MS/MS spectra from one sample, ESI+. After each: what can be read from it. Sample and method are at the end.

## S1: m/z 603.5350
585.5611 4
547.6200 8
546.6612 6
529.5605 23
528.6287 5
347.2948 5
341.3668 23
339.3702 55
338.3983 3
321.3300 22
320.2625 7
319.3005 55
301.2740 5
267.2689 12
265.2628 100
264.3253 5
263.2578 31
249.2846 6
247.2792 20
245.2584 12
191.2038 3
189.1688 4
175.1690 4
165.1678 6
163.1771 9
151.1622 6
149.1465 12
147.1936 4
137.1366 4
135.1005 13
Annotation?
Tentative composition C39H71O4+. RT = 28.3 min

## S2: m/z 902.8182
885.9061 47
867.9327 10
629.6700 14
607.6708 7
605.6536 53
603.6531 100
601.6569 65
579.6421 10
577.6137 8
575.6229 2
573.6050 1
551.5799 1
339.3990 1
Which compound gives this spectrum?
Tentative composition C57H108NO6+. RT = 28.4 min

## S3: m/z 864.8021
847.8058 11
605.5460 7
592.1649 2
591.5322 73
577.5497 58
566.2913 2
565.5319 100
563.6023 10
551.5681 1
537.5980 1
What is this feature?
Composition C54H106NO6+; not identified further. RT = 28.3 min

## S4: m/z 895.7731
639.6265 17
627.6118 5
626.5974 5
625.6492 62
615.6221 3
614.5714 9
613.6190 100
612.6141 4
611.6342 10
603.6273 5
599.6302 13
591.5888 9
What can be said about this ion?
Composition C56H104NaO6+; not identified further. This scan alone may not settle the call. RT = 28.5 min

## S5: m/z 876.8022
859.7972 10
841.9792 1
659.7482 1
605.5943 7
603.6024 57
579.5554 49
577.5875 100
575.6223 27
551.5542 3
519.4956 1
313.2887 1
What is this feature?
Composition C55H106NO6+; not identified further. This scan alone may not settle the call. RT = 28.4 min

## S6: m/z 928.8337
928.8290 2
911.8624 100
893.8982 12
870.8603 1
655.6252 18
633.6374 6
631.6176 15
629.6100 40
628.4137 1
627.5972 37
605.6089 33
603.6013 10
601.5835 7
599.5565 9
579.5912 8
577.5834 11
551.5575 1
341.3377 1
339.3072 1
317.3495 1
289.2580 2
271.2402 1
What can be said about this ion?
Tentative composition C59H110NO6+. RT = 28.4 min

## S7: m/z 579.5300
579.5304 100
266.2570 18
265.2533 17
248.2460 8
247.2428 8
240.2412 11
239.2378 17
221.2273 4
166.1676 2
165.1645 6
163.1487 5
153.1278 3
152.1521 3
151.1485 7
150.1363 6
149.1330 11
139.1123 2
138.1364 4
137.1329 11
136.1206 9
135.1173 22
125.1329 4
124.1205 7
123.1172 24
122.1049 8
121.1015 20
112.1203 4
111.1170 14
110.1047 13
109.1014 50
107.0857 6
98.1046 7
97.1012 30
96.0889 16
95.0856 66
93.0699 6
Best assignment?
Low-mass fragments fit 165.1645 C12H21+, 163.1487 C12H19+, 151.1485 C11H19+, 149.1330 C11H17+, 137.1329 C10H17+, 135.1173 C10H15+, 125.1329 C9H17+, 123.1172 C9H15+, 121.1015 C9H13+, 111.1170 C8H15+, 109.1014 C8H13+, 107.0857 C8H11+, 97.1012 C7H13+, 95.0856 C7H11+, 93.0699 C7H9+. RT = 28.2 min

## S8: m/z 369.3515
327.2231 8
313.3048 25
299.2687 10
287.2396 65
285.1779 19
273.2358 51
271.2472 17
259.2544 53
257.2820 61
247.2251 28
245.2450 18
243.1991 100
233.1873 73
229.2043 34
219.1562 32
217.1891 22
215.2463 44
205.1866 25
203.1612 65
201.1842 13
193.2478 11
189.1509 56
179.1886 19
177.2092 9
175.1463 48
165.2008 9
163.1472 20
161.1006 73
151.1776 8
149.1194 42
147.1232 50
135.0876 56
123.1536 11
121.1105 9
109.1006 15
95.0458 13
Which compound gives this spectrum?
Composition C27H45+; not identified further. This scan alone may not settle the call. Some main peaks are unassigned, so the spectrum may be mixed. RT = 28.4 min

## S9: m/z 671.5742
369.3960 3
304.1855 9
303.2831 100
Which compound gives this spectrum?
Composition C45H76NaO2+; not identified further. This scan alone may not settle the call. Some main peaks are unassigned, so the spectrum may be mixed. RT = 28.5 min

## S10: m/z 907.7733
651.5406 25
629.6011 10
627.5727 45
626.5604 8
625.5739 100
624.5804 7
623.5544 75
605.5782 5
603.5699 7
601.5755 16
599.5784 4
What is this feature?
Composition C57H104NaO6+; not identified further. This scan alone may not settle the call. RT = 28.4 min

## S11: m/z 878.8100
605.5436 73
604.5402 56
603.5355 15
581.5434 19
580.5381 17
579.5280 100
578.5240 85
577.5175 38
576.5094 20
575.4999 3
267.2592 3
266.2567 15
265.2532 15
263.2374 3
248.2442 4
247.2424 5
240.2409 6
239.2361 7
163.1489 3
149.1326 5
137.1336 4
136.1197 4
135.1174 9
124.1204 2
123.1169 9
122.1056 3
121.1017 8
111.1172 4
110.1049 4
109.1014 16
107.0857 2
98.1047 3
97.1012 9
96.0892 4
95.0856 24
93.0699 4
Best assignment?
Tentative composition C55H106NO6+. What was isolated is the M+2 isotope of that ion. RT = 28.3 min

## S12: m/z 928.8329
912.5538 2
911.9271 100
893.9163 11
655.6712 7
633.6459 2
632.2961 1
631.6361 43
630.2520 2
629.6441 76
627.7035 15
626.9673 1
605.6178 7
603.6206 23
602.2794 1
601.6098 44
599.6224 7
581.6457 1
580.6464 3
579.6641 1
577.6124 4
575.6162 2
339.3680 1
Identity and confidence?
Tentative composition C59H110NO6+. RT = 28.3 min

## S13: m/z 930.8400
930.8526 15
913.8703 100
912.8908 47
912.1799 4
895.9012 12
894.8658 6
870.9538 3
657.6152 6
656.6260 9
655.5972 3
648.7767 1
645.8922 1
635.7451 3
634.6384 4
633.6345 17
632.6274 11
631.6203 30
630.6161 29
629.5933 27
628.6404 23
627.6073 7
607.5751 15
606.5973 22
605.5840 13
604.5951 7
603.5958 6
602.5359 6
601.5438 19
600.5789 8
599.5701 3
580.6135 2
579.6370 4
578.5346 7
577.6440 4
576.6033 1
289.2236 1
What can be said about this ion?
Tentative composition C59H110NO6+. What was isolated is the M+2 isotope of that ion. RT = 28.4 min

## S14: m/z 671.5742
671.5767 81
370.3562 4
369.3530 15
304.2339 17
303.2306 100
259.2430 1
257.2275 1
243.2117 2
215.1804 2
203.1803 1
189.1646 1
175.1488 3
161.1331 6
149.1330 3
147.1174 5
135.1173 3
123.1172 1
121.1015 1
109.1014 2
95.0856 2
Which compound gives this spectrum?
A weak lead: CE 18:2, C45H76O2, [M+Na]+. RT = 28.5 min.
Peaks: 147.1174 C11H15+; 161.1331 C12H17+; 303.2306 C18H32NaO2+; 369.3530 C27H45+; 671.5767 C45H76NaO2+ precursor

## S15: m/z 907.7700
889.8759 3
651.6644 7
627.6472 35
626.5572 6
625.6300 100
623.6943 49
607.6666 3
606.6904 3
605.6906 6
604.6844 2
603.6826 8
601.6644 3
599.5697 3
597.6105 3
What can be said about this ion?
Ion C57H104NaO6+, likely [M+Na]+ of C57H104O6; structure open. Likely class: Glycerolipids. This scan alone may not settle the call. RT = 28.3 min.
Peaks: 603.6826 C43H87+; 625.6300 C44H81O+; 627.6472 C44H83O+; 651.6644 C43H87O3+

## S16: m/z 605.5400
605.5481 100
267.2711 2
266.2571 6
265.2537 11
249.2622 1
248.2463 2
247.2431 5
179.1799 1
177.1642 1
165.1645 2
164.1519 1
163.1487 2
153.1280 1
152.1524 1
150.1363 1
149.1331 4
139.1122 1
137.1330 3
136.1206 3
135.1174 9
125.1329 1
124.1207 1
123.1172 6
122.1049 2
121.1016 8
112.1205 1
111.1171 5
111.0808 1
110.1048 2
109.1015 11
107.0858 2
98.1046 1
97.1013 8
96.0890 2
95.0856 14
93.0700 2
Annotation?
Formula candidates: C41H69N2O+ (73% of fragment height). Low-mass fragments fit 165.1645 C12H21+, 163.1487 C12H19+, 153.1280 C10H17O+, 149.1331 C11H17+, 139.1122 C9H15O+, 137.1330 C10H17+, 135.1174 C10H15+, 125.1329 C9H17+, 123.1172 C9H15+, 121.1016 C9H13+, 111.1171 C8H15+, 111.0808 C7H11O+, 109.1015 C8H13+, 107.0858 C8H11+, 97.1013 C7H13+, 95.0856 C7H11+, 93.0700 C7H9+. RT = 28.2 min

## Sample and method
Species: Homo sapiens
Mass spectrometer: LTQ Velos ETD
Sample: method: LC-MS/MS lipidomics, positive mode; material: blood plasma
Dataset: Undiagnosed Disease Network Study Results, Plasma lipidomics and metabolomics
